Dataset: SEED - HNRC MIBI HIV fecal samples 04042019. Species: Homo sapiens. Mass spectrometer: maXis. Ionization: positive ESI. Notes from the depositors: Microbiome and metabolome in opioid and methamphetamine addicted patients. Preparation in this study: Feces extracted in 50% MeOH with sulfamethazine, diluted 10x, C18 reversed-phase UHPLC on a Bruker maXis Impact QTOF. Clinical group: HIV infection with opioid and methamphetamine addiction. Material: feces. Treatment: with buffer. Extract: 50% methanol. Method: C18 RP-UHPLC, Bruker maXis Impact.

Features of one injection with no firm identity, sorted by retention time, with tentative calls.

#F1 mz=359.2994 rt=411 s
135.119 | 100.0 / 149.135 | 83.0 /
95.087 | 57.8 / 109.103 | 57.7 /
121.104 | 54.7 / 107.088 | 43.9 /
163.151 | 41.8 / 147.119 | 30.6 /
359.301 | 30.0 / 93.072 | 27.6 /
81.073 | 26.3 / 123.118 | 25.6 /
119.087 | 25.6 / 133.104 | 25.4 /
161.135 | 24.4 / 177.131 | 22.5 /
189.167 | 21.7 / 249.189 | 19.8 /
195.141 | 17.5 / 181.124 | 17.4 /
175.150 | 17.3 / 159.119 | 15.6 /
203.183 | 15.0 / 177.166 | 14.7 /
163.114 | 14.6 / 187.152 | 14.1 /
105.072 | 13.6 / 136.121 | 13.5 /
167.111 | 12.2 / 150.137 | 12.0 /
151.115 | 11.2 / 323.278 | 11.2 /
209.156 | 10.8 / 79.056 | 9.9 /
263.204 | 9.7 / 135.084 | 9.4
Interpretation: Mass differences fit 2 H2O to 323.278. Low-mass fragments fit 123.118 C9H15+, 119.087 C9H11+, 93.072 C7H9+. No formula scored well. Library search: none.

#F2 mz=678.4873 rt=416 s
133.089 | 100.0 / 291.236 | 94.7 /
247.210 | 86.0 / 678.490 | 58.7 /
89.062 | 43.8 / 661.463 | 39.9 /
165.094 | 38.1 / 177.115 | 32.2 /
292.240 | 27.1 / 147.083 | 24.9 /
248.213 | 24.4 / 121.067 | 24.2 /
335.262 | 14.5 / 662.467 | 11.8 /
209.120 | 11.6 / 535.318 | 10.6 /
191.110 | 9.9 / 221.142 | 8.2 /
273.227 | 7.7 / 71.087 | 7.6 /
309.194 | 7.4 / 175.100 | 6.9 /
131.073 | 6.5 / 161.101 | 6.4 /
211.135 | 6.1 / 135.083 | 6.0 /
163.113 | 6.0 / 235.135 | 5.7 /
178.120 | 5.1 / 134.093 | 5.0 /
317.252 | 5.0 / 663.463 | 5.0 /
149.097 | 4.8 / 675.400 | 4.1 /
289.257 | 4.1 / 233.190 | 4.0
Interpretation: Mass differences fit NH3 to 661.463. Low-mass fragments fit 71.087 C5H11+. No formula scored well. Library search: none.

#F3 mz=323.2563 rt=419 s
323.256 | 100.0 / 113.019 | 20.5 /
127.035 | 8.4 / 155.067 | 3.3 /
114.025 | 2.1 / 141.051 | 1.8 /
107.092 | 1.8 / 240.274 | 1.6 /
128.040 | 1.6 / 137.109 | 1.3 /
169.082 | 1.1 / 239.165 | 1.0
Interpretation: Ion formula probably C18H36NaO3+. This scan alone may not settle the call.

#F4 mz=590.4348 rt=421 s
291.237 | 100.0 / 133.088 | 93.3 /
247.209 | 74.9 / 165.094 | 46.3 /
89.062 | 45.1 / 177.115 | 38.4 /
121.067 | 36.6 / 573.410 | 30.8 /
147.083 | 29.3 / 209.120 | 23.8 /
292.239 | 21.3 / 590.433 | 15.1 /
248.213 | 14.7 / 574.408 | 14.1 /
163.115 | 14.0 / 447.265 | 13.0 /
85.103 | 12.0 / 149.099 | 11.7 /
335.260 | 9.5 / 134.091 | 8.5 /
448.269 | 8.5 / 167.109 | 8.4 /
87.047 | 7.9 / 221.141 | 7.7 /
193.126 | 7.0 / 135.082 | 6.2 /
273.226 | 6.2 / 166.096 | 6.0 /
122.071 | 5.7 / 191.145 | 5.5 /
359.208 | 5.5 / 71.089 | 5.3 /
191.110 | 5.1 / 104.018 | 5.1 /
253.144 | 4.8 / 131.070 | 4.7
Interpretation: Mass differences fit NH3 to 573.410. Low-mass fragments fit 135.082 C9H11O+. No formula scored well. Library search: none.

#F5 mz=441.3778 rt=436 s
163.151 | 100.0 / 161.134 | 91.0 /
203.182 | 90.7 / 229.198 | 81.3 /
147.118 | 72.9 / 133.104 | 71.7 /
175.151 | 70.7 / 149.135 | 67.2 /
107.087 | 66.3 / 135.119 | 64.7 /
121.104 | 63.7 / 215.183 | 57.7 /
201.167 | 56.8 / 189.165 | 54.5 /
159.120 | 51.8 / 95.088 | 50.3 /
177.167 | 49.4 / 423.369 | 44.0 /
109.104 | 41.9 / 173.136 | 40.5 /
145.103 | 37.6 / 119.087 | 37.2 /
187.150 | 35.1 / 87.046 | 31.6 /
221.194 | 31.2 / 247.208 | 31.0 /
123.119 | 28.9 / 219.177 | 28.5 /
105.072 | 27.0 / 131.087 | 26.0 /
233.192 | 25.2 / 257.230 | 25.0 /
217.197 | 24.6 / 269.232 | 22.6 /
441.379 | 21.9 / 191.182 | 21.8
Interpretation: The ion is C30H49O2+. This scan alone may not settle the call. Much of the strong signal is not assigned to this ion.

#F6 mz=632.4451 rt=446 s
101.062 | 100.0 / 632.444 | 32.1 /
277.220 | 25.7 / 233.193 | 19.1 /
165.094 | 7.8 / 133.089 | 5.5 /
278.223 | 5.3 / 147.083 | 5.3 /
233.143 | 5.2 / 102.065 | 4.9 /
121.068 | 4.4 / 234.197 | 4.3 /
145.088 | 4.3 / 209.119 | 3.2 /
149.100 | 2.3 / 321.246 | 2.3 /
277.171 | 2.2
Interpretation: Tentatively CCCCCCCCc1ccc(OCCOCCOCCOCCOCCOCCOCCOCCC(=O)OCC)cc1 or a related isomer (C33H58O10, [M+NH4]+).
Assigned peaks: m/z 101.062 C5H9O2+; m/z 277.220 C18H29O2+; m/z 632.444 C33H62NO10+ precursor
Ranked candidates for C33H58O10 [M+NH4]+: CCC(=O)OCCOCCOCCOCCOCCOCCOCCOCCOc1ccc(C(C)(C)CC(C)(C)C)cc1 (in silico) 0.08; CCCCCCCCc1ccc(OCCOCCOCCOCCOCCOCCOCCOCCC(=O)OCC)cc1 0.03; something else 0.89

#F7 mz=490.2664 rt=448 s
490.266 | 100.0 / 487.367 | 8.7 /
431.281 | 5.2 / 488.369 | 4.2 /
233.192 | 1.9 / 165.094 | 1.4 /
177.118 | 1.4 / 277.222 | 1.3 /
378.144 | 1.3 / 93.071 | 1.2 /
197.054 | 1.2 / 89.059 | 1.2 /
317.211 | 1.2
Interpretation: Low-mass fragments fit 93.071 C7H9+, 89.059 C4H9O2+. No formula scored well. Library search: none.

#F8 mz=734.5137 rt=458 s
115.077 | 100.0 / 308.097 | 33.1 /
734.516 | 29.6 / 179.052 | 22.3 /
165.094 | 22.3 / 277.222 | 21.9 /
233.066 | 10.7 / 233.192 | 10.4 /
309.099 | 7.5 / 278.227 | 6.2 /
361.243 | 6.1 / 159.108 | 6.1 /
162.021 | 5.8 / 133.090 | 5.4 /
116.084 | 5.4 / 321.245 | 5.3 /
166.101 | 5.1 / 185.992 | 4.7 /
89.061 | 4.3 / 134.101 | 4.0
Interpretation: Ion formula probably C38H72NO12+. This scan alone may not settle the call.
Assigned peaks: m/z 89.061 C4H9O2+; m/z 115.077 C6H11O2+; m/z 233.066 C9H13O7+; m/z 233.192 C16H25O+; m/z 308.097 C11H18NO9+; m/z 321.245 C20H33O3+; m/z 734.516 C38H72NO12+ precursor

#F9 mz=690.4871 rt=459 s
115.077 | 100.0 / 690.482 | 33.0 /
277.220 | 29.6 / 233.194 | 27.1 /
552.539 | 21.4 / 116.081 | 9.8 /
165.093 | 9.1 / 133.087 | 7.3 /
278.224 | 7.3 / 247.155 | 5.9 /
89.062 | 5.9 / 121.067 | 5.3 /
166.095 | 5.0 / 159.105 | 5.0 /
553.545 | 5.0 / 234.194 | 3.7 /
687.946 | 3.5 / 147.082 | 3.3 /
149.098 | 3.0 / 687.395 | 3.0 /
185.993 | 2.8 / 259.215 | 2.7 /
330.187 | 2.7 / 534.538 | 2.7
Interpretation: Ion formula probably C36H68NO11+. This scan alone may not settle the call. Much of the strong signal is not assigned to this ion.

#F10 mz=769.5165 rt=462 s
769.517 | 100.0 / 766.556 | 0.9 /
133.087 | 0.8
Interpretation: Ion formula probably C40H74NaO12+. This ion alone may not settle the call.

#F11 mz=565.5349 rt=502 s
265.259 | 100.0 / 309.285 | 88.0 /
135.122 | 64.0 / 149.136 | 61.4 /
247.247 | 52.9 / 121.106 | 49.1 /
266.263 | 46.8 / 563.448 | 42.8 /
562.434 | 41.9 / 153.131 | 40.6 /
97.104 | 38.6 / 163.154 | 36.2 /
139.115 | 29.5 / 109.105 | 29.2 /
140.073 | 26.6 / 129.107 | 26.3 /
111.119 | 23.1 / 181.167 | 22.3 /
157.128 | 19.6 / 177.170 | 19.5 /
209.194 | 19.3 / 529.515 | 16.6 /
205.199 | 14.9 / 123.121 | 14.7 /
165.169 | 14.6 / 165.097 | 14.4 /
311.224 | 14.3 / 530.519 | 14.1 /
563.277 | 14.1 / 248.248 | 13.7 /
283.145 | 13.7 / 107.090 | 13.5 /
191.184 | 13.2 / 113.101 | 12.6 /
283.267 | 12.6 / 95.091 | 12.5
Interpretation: Mass differences fit 2 H2O to 529.515. Low-mass fragments fit 111.119 C8H15+. No formula scored well. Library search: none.

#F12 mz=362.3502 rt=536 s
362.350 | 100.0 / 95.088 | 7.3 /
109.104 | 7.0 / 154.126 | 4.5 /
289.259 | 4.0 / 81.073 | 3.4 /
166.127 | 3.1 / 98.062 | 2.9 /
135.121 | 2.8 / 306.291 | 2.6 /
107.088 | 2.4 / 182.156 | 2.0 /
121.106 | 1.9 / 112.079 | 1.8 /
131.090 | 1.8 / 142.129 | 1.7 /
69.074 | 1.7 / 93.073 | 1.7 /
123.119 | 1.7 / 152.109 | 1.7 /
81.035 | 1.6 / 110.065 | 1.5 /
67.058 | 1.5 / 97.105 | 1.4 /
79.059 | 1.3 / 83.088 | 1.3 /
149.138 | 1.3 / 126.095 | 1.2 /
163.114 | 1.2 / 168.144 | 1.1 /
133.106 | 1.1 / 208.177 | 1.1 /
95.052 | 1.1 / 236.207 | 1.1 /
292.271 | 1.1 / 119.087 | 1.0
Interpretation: Low-mass fragments fit 152.109 C9H14NO+, 119.087 C9H11+, 81.035 C5H5O+. No formula scored well. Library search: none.

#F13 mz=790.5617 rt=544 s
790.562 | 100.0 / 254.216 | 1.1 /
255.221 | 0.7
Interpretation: Ion formula probably C42H81NO10P+. Likely class: Glycerophospholipids. This scan alone may not settle the call.

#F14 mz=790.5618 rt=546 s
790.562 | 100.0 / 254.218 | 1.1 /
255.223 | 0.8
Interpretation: Ion formula probably C42H81NO10P+. Likely class: Glycerophospholipids. This scan alone may not settle the call.

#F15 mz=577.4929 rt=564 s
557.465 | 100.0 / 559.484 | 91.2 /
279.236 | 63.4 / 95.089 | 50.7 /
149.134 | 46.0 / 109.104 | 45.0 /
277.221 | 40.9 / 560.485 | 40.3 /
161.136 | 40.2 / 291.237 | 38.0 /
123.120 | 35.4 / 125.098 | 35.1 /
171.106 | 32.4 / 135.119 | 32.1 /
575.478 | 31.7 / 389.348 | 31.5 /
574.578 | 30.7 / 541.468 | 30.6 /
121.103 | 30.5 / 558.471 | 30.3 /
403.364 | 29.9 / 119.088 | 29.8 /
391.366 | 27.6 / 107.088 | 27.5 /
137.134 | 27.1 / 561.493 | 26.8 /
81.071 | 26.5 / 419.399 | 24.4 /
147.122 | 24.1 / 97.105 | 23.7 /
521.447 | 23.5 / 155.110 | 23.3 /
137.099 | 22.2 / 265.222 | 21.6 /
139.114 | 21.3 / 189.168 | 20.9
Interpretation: Mass differences fit H2O to 559.484. Low-mass fragments fit 149.134 C11H17+, 137.134 C10H17+, 135.119 C10H15+, 81.071 C6H9+. No formula scored well. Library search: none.

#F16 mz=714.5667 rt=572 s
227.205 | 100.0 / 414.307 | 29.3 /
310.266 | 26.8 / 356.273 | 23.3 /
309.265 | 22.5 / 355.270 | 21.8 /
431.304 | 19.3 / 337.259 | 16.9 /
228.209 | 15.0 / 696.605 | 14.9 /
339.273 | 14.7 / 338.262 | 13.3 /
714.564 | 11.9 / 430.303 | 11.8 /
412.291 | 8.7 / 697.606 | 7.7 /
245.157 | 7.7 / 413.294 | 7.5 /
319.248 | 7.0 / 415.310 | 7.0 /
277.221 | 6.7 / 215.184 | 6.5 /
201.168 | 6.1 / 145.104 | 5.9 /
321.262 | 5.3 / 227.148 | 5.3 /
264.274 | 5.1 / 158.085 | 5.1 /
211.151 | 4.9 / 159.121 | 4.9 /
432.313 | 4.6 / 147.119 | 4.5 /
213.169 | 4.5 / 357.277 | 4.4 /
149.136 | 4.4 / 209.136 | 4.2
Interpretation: The ion is C44H76NO6+. This scan alone may not settle the call.
